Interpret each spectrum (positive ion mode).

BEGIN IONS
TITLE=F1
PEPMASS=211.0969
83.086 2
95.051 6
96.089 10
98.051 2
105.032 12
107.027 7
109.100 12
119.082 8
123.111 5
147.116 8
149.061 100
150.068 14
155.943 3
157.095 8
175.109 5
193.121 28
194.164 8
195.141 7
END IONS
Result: Likely formula C11H14O4 ([M+H]+, ion C11H15O4+). This scan alone may not settle the call. Estimated probability 0.82. Eluted at 293 s.
Possible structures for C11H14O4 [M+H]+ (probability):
2-(2-Hydroxyethoxy)ethyl benzoate, O=C(OCCOCCO)c1ccccc1 (22%)
2-(methoxymethoxy)ethyl benzoate, COCOCCOC(=O)c1ccccc1 (4%)
none of these (74%)
Peak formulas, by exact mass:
105.032: C7H5O+ loss of C4H10O3
109.100: C8H13+ loss of C3H2O4
149.061: C9H9O2+ loss of C2H6O2

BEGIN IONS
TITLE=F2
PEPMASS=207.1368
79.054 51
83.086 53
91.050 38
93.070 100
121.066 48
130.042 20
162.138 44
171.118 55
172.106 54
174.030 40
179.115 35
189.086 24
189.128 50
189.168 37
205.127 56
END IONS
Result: Losses from the precursor: H2O to 189.128, 2 H2O to 171.118. Fragments with one fitting formula: 83.086 C6H11+. Eluted at 296 s.

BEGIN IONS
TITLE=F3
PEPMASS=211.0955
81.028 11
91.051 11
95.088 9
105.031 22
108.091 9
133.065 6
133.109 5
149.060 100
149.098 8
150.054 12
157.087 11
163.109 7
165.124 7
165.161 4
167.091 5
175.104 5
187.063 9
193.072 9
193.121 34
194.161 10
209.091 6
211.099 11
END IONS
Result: Tentative composition C11H15O4+. Estimated probability 0.53. Eluted at 299 s.
Possible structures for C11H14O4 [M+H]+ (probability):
2-(2-Hydroxyethoxy)ethyl benzoate, O=C(OCCOCCO)c1ccccc1 (20%)
none of these (80%)
Peak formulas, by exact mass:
133.065: C9H9O+ loss of C2H6O3
149.060: C9H9O2+ loss of C2H6O2
149.098: C10H13O+ loss of CH2O3
157.087: C8H13O3+ loss of C3H2O
211.099: precursor

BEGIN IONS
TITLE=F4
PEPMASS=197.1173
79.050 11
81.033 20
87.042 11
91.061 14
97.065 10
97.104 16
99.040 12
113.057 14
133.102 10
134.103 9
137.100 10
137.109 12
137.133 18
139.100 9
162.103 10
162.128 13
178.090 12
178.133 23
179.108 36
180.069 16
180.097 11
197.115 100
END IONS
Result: Likely formula C11H16O3 ([M+H]+, ion C11H17O3+). Eluted at 309 s.

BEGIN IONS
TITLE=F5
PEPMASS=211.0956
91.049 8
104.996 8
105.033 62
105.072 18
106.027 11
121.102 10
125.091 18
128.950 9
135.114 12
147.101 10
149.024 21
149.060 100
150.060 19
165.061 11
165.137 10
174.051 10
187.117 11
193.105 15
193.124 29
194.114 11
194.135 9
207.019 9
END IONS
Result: Likely formula C11H14O4 ([M+H]+, ion C11H15O4+). Estimated probability 0.81. Eluted at 313 s.
Possible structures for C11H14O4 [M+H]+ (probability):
2-(2-Hydroxyethoxy)ethyl benzoate, O=C(OCCOCCO)c1ccccc1 (42%)
2-(methoxymethoxy)ethyl benzoate, COCOCCOC(=O)c1ccccc1 (11%)
none of these (47%)
Peak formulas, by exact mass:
105.033: C7H5O+ loss of C4H10O3
105.072: C8H9+ loss of C3H6O4
121.102: C9H13+ loss of C2H2O4
149.024: C8H5O3+ loss of C3H10O
149.060: C9H9O2+ loss of C2H6O2

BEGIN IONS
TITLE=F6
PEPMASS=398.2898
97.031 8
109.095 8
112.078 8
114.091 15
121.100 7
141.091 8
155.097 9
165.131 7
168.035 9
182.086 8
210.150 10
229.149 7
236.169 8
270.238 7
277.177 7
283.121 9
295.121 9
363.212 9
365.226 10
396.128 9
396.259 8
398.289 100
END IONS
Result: Tentative composition C22H40NO5+. Eluted at 313 s.

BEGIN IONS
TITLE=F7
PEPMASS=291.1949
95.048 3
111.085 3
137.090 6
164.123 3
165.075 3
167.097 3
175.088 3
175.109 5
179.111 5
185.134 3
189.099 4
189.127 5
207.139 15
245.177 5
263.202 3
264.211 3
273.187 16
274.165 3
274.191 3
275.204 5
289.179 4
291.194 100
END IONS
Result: Tentative composition C18H27O3+. Eluted at 314 s.

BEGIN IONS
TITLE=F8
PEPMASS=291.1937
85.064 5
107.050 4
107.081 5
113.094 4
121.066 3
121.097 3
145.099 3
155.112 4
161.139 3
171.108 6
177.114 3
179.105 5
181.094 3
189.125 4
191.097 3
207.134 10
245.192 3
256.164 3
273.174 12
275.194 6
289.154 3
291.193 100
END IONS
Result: Composition C18H27O3+; not identified further. This scan alone may not settle the call. Eluted at 315 s.

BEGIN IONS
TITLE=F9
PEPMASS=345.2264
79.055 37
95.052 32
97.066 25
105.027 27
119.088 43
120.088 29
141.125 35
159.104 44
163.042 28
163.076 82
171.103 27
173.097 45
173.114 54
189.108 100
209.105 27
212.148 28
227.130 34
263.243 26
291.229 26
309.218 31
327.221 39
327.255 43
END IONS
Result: Possibly a dimer of the ion at 173.114. Fragments with one fitting formula: 79.055 C6H7+. Eluted at 334 s.

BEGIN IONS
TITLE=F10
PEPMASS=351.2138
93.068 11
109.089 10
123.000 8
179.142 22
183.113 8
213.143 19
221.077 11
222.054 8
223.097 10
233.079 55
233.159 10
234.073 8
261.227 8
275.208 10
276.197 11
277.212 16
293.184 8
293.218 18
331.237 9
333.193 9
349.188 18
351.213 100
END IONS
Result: Tentative composition C20H31O5+. This scan alone may not settle the call. Eluted at 336 s.

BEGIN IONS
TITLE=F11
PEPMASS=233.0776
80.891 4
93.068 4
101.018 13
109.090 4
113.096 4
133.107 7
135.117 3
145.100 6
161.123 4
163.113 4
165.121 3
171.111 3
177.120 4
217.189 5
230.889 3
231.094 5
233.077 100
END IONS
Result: Tentative composition C11H14NaO4+. Another ion of the same compound would help confirm this. Eluted at 338 s.

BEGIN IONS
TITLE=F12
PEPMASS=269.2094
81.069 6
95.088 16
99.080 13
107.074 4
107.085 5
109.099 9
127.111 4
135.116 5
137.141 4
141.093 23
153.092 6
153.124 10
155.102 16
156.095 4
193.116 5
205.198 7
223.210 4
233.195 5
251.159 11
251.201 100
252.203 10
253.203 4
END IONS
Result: Likely formula C16H28O3 ([M+H]+, ion C16H29O3+). Estimated probability 0.76. Eluted at 341 s.
Possible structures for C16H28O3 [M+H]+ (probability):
NP45, CC1(C)CCCC2(C)C1CCC(C)(O)C2CC(=O)O (37%)
none of these (63%)
Peak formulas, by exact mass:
81.069: C6H9+ loss of C10H20O3
99.080: C6H11O+ loss of C10H18O2
107.085: C8H11+ loss of C8H18O3
127.111: C8H15O+ loss of C8H14O2
135.116: C10H15+ loss of C6H14O3
153.092: C9H13O2+ loss of C7H16O
251.201: C16H27O2+ loss of H2O

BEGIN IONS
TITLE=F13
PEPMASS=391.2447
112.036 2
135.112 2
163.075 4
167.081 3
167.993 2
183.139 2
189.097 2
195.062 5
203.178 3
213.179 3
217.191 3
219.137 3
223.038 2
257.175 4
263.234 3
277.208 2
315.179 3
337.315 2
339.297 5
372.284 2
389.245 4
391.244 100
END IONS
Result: Tentative composition C21H36NaO5+. Another ion of the same compound would help confirm this. Eluted at 341 s.

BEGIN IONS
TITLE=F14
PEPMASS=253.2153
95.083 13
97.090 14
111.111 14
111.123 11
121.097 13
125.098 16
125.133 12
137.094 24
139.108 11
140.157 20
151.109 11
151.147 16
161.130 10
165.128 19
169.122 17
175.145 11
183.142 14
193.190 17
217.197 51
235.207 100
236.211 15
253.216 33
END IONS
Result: Composition C16H29O2+; not identified further. This scan alone may not settle the call. Estimated probability 0.90. Eluted at 342 s.
Peak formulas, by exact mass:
125.133: C9H17+ loss of C7H12O2
151.147: C11H19+ loss of C5H10O2
165.128: C11H17O+ loss of C5H12O
169.122: C10H17O2+ loss of C6H12
217.197: C16H25+ loss of 2 H2O
235.207: C16H27O+ loss of H2O
253.216: precursor

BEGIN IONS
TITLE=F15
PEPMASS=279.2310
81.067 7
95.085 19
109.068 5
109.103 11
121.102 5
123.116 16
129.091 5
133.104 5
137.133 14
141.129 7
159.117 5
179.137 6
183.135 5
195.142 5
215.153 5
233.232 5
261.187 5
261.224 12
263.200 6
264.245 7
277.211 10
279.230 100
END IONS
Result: Composition C18H31O2+; not identified further. Eluted at 344 s.

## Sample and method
Organism: Homo sapiens
Acquired on: maXis
Clinical group: deceased
Method: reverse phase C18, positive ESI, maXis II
Treatment: decomposition of donor body outdoors
Extract: 80% methanol
Material: skin swab
Data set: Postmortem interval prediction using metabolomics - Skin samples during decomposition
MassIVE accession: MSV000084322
